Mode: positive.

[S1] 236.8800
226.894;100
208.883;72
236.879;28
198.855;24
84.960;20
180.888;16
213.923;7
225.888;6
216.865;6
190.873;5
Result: Likely inorganic or metal-containing ion. Elutes at 12.1 min.

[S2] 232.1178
168.102;100 C9H14NO2+ (CH2O2 + H2O lost)
232.118;85 C10H18NO5+ precursor
196.097;47 C10H14NO3+ (2 H2O lost)
101.060;38 C5H9O2+ (C5H9NO3 lost)
70.065;34 C4H8N+ (C6H10O5 lost)
88.076;24 C4H10NO+ (C6H8O4 lost)
173.092;23
100.076;22 C5H10NO+ (C5H8O4 lost)
158.092;21
128.071;20 C6H10NO2+ (C4H8O3 lost)
Result: C10H18NO5+; most likely C10H17NO5 as [M+H]+. No structure assigned. Elutes at 0.3 min.

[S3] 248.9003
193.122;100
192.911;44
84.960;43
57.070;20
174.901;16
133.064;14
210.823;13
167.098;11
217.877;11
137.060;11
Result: Neutral losses: C2H2O3 to 174.901. Elutes at 6.3 min.

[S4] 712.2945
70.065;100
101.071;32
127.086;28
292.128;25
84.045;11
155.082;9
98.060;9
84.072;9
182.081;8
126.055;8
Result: Small ions: 155.082 C7H11N2O2+, 127.086 C6H11N2O+, 126.055 C6H8NO2+, 101.071 C4H9N2O+, 98.060 C5H8NO+, 84.045 C4H6NO+, 70.065 C4H8N+. Commonly read as 70.065 (proline immonium), though other structures fit. Elutes at 2.5 min.

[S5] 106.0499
60.045;100 C2H6NO+ (CH2O2 lost)
97.008;19
88.039;15 C3H6NO2+ (H2O lost)
79.055;4
106.050;3 C3H8NO3+ precursor
64.928;3
78.997;2
96.044;2
Result: Tentatively SERINE, NC(CO)C(=O)O (C3H7NO3, [M+H]+). Elutes at 3.8 min.
Candidates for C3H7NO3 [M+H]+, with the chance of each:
SERINE, NC(CO)C(=O)O (0.68)
something else (0.32)

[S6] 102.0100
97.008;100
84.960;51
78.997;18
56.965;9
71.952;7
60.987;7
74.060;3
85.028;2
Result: Likely calcium adduct ion: CaCH6N2O+. Elutes at 1.6 min.

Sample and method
Sample origin: Homo sapiens
MS platform: Q Exactive
This injection: time: 12:00 h; material: saliva; extract: 80% methanol
Data set: SEED - Saliva Dataset
Tags: saliva, human, SEED
